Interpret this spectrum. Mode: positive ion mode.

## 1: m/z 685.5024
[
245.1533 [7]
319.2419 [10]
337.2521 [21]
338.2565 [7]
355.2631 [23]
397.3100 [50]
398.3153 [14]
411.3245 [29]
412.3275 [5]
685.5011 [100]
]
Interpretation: No confident match or formula. Elutes at 421 s.

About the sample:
MS platform: maXis
Run details: method: LC-MS/MS, maXis Q-ToF, positive mode; run type: standard; material: synthetic acyl ester mixture with fatty acid C15:1
Project: Synthetic mixtures of acyl esters
Tags: acyl esters, lipid
MassIVE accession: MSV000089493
